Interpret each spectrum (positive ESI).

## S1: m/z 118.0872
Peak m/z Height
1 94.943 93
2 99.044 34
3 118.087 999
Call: Best ion formula, uncertain: C5H12NO2+. A better scan would help confirm this. Retention 10.9 min.

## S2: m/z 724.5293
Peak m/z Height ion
1 86.097 36
2 124.999 49
3 140.150 32
4 184.075 999 C5H15NO4P+
5 185.075 116
6 186.075 41
7 203.179 49 C15H23+
8 264.270 75 C18H34N+
9 267.263 35
10 273.855 40
11 274.092 52
12 361.274 242 C23H37O3+
13 362.276 117
14 364.264 155
15 365.265 32
16 482.970 36
17 484.279 60
18 538.519 40
19 579.535 114
20 580.537 301 C36H70NO4+ loss of C5H5O3P
21 581.543 53
22 584.527 43
23 605.533 32
24 683.506 32
25 721.397 34
26 721.481 34
27 721.590 221
28 724.525 306 C41H75NO7P+ (precursor)
Call: Best ion formula, uncertain: C41H75NO7P+. Class: Glycerophospholipids. Estimated probability 0.74. Retention 12.1 min.

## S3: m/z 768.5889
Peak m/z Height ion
1 86.096 114 C5H12N+
2 87.044 47 C4H7O2+
3 146.983 221
4 184.074 999 C5H15NO4P+
5 185.078 123
6 186.082 53
7 577.504 50
8 580.527 55
9 624.495 62 C33H71NO7P+ loss of C11H12
10 625.510 66
11 626.522 53
12 627.535 47
13 629.553 152
14 630.551 108 C40H72NO4+ loss of C4H11O3P
15 709.520 120 C41H74O7P+ loss of C3H9N
16 710.520 57 C40H73NO7P+ loss of C4H10
17 723.482 105
18 724.489 53
19 734.574 41
20 756.552 141
21 757.556 61
22 760.589 180
23 761.581 74
24 764.607 91
25 765.536 55
26 765.596 57
27 766.532 65
28 768.589 423 C44H83NO7P+ (precursor)
Call: Likely formula C44H82NO7P ([M+H]+, ion C44H83NO7P+). Class: Glycerophospholipids. Estimated probability 0.82. Retention 11.1 min.

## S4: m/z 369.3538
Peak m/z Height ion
1 109.101 178 C8H13+
2 111.117 78 C8H15+
3 119.082 123
4 121.106 119
5 123.118 63 C9H15+
6 140.142 130
7 147.120 334
8 150.140 141
9 159.118 59 C12H15+
10 161.134 279 C12H17+
11 173.133 82 C13H17+ loss of C14H28
12 175.151 342 C13H19+ loss of C14H26
13 187.152 130
14 200.160 67
15 200.844 45
16 219.201 78
17 233.233 67
18 243.186 71
19 243.215 85 C18H27+ loss of C9H18
20 247.246 67 C18H31+ loss of C9H14
21 261.256 78
22 262.260 149
23 276.282 63
24 287.113 104
25 301.292 89 C22H37+ loss of C5H8
26 313.292 67 C23H37+ loss of C4H8
27 367.182 63
28 369.354 999 C27H45+ (precursor)
Call: Composition C27H45+; not identified further. A better scan would help confirm this. Estimated probability 0.95. Retention 11.4 min.
Candidates, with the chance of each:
  Cholesterol, CC(C)CCCC(C)C1CCC2C3CC=C4CC(O)CCC4(C)C3CCC12C as [M+H-H2O]+ 0.06
  CC(C)=CCCC(C)C1CCC2C3CC=C4CCCCC4(C)C3CCC12C as [M+H]+ 0.05
  C=C(CCCC(C)C)C1CCC2C3CC=C4CCCCC4(C)C3CCC12C as [M+H]+ 0.03
  none of these 0.86

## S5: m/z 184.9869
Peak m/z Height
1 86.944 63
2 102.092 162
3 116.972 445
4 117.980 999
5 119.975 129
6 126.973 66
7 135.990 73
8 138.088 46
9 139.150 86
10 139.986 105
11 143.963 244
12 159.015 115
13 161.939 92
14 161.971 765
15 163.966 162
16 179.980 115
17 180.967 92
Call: Likely inorganic or metal-containing ion. Estimated probability 0.80. Retention 11.6 min.

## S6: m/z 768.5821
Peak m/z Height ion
1 125.003 86
2 146.984 221 C4H4O4P+
3 184.075 999 C5H15NO4P+
4 185.077 79
5 186.080 162
6 239.240 91 C16H31O+
7 339.289 76 C21H39O3+
8 563.539 237
9 564.552 79 C40H70N+
10 577.535 65
11 585.526 77
12 599.500 78
13 625.521 877
14 626.525 511
15 627.535 165
16 651.547 83
17 673.507 97
18 709.524 209 C41H74O7P+ loss of C3H9N
19 710.522 211 C40H73NO7P+ loss of C4H10
20 723.490 145
21 756.563 155
22 760.593 201
23 761.586 60
24 762.610 87
25 764.610 131
26 765.603 99
27 766.537 395
28 768.589 758 C44H83NO7P+ (precursor)
Call: A weak lead: PC O-36:4, C44H82NO7P, [M+H]+. A better scan would help confirm this. Estimated probability 0.68. Retention 11.7 min.

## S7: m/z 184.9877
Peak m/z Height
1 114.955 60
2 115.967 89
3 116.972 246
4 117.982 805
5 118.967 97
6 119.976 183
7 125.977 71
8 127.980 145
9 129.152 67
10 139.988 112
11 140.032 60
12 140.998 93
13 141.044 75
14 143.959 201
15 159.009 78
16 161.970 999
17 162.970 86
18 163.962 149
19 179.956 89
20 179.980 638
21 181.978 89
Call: Likely inorganic or metal-containing ion. Estimated probability 0.80. Retention 11.6 min.

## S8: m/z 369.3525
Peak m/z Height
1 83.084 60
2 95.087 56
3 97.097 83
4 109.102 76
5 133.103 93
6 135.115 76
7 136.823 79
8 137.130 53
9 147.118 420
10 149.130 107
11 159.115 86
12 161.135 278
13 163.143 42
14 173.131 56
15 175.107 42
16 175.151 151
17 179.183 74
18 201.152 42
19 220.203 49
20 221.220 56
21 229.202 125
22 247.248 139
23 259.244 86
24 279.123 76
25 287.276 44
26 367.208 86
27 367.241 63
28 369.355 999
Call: Composition C27H45+; not identified further. Retention 11.4 min.

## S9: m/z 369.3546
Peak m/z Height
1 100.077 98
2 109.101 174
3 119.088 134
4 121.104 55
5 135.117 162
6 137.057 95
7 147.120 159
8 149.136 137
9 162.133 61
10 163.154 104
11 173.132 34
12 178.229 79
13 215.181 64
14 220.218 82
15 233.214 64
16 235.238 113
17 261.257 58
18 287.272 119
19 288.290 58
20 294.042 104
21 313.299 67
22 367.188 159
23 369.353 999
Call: Composition C27H45+; not identified further. A better scan would help confirm this. Retention 11.4 min.

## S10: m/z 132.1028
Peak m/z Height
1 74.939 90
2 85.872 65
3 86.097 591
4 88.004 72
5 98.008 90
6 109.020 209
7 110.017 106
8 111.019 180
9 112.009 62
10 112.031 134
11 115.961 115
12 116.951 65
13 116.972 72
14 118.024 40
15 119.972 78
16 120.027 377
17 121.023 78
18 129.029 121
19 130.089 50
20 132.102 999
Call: Likely formula C6H13NO2 ([M+H]+, ion C6H14NO2+). Retention 11.6 min.

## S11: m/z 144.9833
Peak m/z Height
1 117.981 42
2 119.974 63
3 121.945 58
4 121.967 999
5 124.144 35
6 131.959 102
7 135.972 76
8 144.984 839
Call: Best ion formula, uncertain: C2H7ClO3P+. A better scan would help confirm this. Some main peaks are unassigned, so the spectrum may be mixed. Retention 11.6 min.

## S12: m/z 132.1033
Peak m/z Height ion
1 86.097 999 C5H12N+ loss of CH2O2
2 88.997 66
3 101.013 107
4 109.021 274
5 111.021 107
6 112.017 113
7 113.014 42
8 121.966 51
9 122.024 113
10 132.103 951 C6H14NO2+ (precursor)
Call: Tentatively Leucine, CC(C)CC(N)C(=O)O or a related isomer (C6H13NO2, [M+H]+). Class: Carboxylic acids and derivatives. A better scan would help confirm this. Estimated probability 0.58. Retention 11.6 min.
Candidates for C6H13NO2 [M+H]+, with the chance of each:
  Leucine, CC(C)CC(N)C(=O)O 0.58
  Isoleucine, CCC(C)C(N)C(=O)O 0.08
  none of these 0.34

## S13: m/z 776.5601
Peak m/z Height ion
1 83.087 151 C6H11+
2 86.098 136 C5H12N+
3 101.072 67
4 124.997 94
5 146.983 588
6 184.075 999
7 185.081 85
8 354.286 117 C24H36NO+
9 385.283 101
10 386.277 97
11 389.305 68 C25H41O3+
12 417.341 130 C27H45O3+
13 419.255 88
14 441.241 65 C23H38O6P+
15 478.351 106
16 504.352 90 C26H51NO6P+
17 577.524 316 C37H69O4+ loss of C8H10NO3P
18 595.468 84
19 599.502 738
20 634.539 74
21 635.539 432
22 636.541 195
23 723.494 583
24 729.493 86
25 773.531 128
26 773.619 83
27 774.546 240
28 776.562 624 C45H79NO7P+ (precursor)
Call: Best ion formula, uncertain: C45H79NO7P+. Estimated probability 0.74. Retention 11.7 min.

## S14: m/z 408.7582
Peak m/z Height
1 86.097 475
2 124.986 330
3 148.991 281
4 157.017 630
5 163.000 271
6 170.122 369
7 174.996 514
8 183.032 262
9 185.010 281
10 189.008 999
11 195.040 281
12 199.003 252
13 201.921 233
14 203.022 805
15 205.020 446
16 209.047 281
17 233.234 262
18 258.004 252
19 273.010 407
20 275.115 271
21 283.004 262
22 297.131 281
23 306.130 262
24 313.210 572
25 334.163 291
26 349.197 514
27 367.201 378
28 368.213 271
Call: By mass alone: 86.097 C5H12N+. Formula: undetermined. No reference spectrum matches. Retention 11.0 min.

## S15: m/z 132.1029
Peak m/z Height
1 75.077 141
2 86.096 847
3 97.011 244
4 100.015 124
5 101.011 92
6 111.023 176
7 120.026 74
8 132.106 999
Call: By mass alone: 86.096 C5H12N+. Tentative formulas, best first: C6H14NO2+ (29% of fragment height). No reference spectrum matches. Retention 11.0 min.

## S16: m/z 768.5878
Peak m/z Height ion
1 86.097 61 C5H12N+
2 146.983 194
3 184.075 999
4 185.077 139
5 186.079 144
6 187.082 77
7 341.309 109 C21H41O3+
8 563.543 99 C37H71O3+
9 577.517 113
10 599.500 117
11 623.501 58
12 624.497 93 C33H71NO7P+ loss of C11H12
13 625.518 61
14 626.519 84 C33H73NO7P+ loss of C11H10
15 627.541 59 C41H71O4+ loss of C3H12NO3P
16 629.555 207 C41H73O4+ loss of C3H10NO3P
17 630.551 146 C40H72NO4+ loss of C4H11O3P
18 709.511 193
19 711.519 58
20 723.491 89
21 734.571 59
22 756.561 138
23 757.565 68
24 760.589 166
25 761.592 108
26 764.606 109
27 766.562 125
28 768.589 477 C44H83NO7P+ (precursor)
Call: Likely formula C44H82NO7P ([M+H]+, ion C44H83NO7P+). Estimated probability 0.74. Retention 11.1 min.

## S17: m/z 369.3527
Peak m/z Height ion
1 79.055 118 C6H7+
2 81.071 92 C6H9+
3 109.103 136 C8H13+
4 111.114 114
5 119.085 103 C9H11+
6 121.101 369 C9H13+
7 123.118 203 C9H15+
8 135.120 236
9 137.120 92
10 145.107 114
11 147.116 343 C11H15+
12 149.134 195 C11H17+
13 151.148 77 C11H19+
14 161.137 147
15 171.120 92 C13H15+ loss of C14H30
16 175.136 88
17 176.149 170
18 183.063 111
19 189.168 70
20 204.191 92
21 215.190 100
22 234.233 74
23 243.208 173
24 247.244 269 C18H31+ loss of C9H14
25 257.230 85 C19H29+ loss of C8H16
26 367.216 133
27 367.243 92
28 369.354 999 C27H45+ (precursor)
Call: Best ion formula, uncertain: C27H45+. Estimated probability 0.90. Retention 11.3 min.
Candidates, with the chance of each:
  Cholesterol, CC(C)CCCC(C)C1CCC2C3CC=C4CC(O)CCC4(C)C3CCC12C as [M+H-H2O]+ 0.07
  9,10-seco-5,7,10(19)-cholestatriene, C=C1CCCCC1=CC=C1CCCC2(C)C1CCC2C(C)CCCC(C)C as [M+H]+ 0.07
  CC(C)CCCC(C)C1C(O)CC2C3CC=C4CCCCC4(C)C3CCC21C as [M+H-H2O]+ 0.03
  none of these 0.83

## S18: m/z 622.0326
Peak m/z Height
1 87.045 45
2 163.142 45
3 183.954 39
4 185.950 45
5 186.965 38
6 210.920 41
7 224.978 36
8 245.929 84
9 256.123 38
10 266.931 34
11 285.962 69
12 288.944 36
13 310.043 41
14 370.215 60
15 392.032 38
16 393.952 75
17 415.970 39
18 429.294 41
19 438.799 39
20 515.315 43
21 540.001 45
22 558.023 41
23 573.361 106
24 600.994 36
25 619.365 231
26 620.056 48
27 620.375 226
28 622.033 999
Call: Precursor loses CH2O2 + H2O to 558.023. By mass alone: 87.045 C4H7O2+. Formula: undetermined. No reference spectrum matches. Retention 11.2 min.

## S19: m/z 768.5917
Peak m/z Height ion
1 86.096 44 C5H12N+
2 125.000 50 C2H6O4P+
3 146.982 202
4 184.076 999
5 185.080 99
6 186.080 118
7 187.085 47
8 341.306 131 C21H41O3+
9 577.520 63
10 579.528 51
11 599.494 50
12 600.511 56 C35H71NO4P+ loss of C9H12O3
13 624.509 141
14 625.515 131
15 626.520 60
16 627.534 66
17 629.551 223
18 630.559 170 C37H77NO4P+ loss of C7H6O3
19 709.518 100 C41H74O7P+ loss of C3H9N
20 723.493 110
21 756.552 152
22 757.551 48
23 760.588 83
24 764.592 71
25 765.534 96
26 765.619 64
27 766.549 109
28 768.592 386 C44H83NO7P+ (precursor)
Call: Likely formula C44H82NO7P ([M+H]+, ion C44H83NO7P+). Class: Glycerophospholipids. Estimated probability 0.74. Retention 11.0 min.

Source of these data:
Source: Mus musculus
Instrument: Bruker impact HD (Q-TOF)
This injection: time: embryonic day 17.5; material: fetal brain
Dataset: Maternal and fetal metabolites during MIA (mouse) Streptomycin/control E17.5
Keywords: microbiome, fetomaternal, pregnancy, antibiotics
